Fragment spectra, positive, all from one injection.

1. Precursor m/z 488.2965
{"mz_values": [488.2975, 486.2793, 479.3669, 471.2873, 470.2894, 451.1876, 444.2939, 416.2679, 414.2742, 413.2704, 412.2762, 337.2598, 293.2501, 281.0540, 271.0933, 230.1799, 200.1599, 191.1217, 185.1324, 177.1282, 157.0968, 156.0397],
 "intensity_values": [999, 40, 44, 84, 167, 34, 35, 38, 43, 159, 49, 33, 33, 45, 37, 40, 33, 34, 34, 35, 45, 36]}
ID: Tentatively glycocholic acid, CC(CCC(=O)NCC(=O)O)C1CCC2C3C(O)CC4CC(O)CCC4(C)C3CC(O)C12C or a related isomer (C26H43NO6, [M+Na]+). Retention time: 303 s.

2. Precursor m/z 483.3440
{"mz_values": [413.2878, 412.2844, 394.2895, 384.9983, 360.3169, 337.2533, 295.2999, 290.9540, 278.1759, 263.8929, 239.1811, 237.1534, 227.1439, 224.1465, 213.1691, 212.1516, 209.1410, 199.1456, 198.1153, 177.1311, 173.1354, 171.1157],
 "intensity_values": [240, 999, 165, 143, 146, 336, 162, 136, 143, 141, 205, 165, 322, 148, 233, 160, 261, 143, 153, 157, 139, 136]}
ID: Tentatively glycocholic acid, CC(CCC(=O)NCC(=O)O)C1CCC2C3C(O)CC4CC(O)CCC4(C)C3CC(O)C12C or a related isomer (C26H43NO6, [M+NH4]+). Retention time: 308 s.

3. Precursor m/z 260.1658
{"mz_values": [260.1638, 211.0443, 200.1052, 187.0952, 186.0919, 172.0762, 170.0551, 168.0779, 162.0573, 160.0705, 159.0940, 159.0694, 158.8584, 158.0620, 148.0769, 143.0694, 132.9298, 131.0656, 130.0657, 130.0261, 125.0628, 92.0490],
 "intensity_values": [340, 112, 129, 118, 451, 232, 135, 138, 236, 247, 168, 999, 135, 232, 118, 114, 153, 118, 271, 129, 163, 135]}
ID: Best ion formula, uncertain: C16H22NO2+. Retention time: 330 s.

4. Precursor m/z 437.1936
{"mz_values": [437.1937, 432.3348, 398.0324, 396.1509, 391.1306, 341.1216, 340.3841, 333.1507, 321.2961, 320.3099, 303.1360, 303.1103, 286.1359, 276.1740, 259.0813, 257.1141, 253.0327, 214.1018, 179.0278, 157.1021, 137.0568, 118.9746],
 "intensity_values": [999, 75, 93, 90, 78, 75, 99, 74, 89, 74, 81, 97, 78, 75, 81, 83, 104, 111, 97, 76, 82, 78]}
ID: Best ion formula, uncertain: C24H30NaO6+. A better scan would help confirm this. Retention time: 370 s.

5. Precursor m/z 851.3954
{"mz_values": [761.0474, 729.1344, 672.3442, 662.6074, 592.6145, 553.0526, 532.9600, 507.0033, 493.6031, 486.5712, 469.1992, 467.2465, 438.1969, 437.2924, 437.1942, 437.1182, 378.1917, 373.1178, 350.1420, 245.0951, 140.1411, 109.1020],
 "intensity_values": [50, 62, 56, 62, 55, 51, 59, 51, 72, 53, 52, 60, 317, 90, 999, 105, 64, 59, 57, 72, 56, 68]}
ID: Best ion formula, uncertain: C48H60NaO12+. A better scan would help confirm this. (p = 0.77). Retention time: 373 s.
Peak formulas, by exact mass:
m/z 109.1020 C8H13+
m/z 373.1178 C25H18NaO2+
m/z 437.2924 C25H41O6+

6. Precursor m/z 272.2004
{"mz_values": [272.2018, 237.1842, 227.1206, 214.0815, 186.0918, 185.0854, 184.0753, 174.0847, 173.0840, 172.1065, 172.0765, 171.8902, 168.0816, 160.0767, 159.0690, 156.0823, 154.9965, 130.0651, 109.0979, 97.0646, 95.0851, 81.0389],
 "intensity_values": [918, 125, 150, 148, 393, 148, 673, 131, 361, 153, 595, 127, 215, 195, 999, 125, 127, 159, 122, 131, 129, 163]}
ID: Fragments with one fitting formula: 130.0651 C9H8N+, 95.0851 C7H11+. Possible markers: 130.0651 (indole methylene). Retention time: 374 s.

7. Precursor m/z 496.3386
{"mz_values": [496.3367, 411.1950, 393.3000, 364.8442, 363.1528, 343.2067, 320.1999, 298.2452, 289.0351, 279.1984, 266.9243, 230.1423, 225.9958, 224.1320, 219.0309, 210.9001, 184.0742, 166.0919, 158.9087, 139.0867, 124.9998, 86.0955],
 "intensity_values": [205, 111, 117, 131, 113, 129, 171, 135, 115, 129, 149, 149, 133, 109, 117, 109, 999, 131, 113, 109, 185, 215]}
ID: Best ion formula, uncertain: C24H51NO7P+. Retention time: 402 s.

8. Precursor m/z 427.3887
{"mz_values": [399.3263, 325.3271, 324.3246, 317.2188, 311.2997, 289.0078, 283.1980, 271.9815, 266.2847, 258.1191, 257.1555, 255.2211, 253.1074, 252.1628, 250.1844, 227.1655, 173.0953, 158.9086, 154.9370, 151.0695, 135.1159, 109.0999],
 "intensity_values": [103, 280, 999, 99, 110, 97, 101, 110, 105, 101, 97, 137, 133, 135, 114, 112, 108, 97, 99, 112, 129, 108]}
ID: Best ion formula, uncertain: C25H51N2O3+. (p = 0.65). Retention time: 413 s.
Peak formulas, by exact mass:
m/z 109.0999 C8H13+
m/z 135.1159 C10H15+
m/z 173.0953 C12H13O+
m/z 227.1655 C13H23O3+
m/z 266.2847 C18H36N+
m/z 324.3246 C21H42NO+
Candidates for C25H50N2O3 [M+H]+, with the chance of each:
carboxymethyl-dimethyl-[3-(octadecanoylamino)propyl]azanium, CCCCCCCCCCCCCCCCCC(=O)NCCC[N+](C)(C)CC(=O)[O-]: 38%
CC(C)CCCCCCCCCCCCCCC(=O)NCCC[N+](C)(C)CC(=O)[O-]: 7%
something else: 55%

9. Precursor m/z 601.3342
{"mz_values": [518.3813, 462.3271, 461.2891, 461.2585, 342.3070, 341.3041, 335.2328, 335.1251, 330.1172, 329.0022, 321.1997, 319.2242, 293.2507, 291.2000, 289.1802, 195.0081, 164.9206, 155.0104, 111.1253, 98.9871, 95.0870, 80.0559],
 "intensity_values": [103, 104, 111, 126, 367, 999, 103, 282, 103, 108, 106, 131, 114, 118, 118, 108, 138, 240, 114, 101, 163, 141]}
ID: Tentatively the lipid LPI 18:0 (C27H53O12P, [M+H]+). Retention time: 445 s.

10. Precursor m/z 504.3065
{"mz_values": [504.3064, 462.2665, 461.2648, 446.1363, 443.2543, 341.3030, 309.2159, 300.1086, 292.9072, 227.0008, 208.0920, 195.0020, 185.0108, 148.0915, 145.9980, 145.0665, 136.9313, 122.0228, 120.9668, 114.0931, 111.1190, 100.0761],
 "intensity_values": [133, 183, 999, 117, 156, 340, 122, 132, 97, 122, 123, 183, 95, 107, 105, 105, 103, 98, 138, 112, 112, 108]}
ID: Likely the lipid LPE 18:0 (C23H48NO7P, [M+Na]+). (p = 0.82). Retention time: 446 s.
Peak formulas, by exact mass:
m/z 100.0761 C5H10NO+
m/z 122.0228 C6H4NO2+
m/z 145.9980 C2H6NNaO3P+
m/z 195.0020 C3H9NaO6P+
m/z 341.3030 C21H41O3+
m/z 443.2543 C21H41NaO6P+ loss of C2H7NO
m/z 461.2648 C21H43NaO7P+ loss of C2H5N
m/z 504.3064 C23H48NNaO7P+ precursor

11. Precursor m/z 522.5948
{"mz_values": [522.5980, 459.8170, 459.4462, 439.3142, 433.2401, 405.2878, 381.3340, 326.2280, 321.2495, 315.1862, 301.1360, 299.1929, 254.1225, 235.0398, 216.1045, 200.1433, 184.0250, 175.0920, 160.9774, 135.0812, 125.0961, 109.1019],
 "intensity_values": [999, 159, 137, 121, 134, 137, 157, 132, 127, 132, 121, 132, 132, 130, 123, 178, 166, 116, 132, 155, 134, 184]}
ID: Best ion formula, uncertain: C36H76N+. A better scan would help confirm this. Some main peaks are unassigned, so the spectrum may be mixed. Retention time: 489 s.

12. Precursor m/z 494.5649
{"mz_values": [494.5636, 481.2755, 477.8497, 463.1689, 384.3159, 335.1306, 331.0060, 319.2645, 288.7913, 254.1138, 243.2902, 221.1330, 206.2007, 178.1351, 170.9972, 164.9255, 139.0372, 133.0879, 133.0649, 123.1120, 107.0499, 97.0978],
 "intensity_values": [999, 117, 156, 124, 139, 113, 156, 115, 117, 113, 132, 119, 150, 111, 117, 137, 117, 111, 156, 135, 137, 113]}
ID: Best ion formula, uncertain: C34H72N+. Some main peaks are unassigned, so the spectrum may be mixed. Retention time: 520 s.

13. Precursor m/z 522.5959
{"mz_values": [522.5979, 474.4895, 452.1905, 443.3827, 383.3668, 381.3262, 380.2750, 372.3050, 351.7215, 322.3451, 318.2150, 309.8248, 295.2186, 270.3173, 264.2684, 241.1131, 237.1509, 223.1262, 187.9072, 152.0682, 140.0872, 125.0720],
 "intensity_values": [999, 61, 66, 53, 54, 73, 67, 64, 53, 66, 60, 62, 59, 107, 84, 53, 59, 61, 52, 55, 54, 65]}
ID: Best ion formula, uncertain: C36H76N+. Retention time: 523 s.

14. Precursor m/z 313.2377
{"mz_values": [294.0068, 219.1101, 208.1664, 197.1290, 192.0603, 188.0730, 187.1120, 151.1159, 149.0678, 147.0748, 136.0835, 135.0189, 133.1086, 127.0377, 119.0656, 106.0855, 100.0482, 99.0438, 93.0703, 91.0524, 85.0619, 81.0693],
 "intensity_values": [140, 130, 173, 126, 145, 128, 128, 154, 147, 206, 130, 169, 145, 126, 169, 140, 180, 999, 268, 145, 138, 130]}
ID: Best ion formula, uncertain: C18H33O4+. Some main peaks are unassigned, so the spectrum may be mixed. Retention time: 533 s.

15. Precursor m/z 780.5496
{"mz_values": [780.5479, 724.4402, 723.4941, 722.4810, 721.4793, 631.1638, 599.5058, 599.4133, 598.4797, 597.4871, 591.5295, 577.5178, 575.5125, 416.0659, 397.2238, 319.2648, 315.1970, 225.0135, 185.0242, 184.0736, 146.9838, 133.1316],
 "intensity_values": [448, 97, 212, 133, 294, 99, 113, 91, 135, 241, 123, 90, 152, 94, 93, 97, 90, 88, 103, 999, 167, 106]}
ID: Likely the lipid PC 36:5 (C44H78NO8P, [M+H]+). A better scan would help confirm this. (p = 0.72). Retention time: 543 s.
Peak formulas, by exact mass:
m/z 146.9838 C4H4O4P+
m/z 184.0736 C5H15NO4P+
m/z 319.2648 C21H35O2+
m/z 575.5125 C34H72O4P+
m/z 577.5178 C37H69O4+
m/z 721.4793 C41H70O8P+ loss of C3H9N
m/z 723.4941 C41H72O8P+ loss of C3H7N
m/z 780.5479 C44H79NO8P+ precursor

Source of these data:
Sample origin: Pseudomonas aeruginosa
Instrument: maXis
Treatment: bicarbonate
Strain: PACF08
Data set: Bicarbonate and Pseudomonas 3D
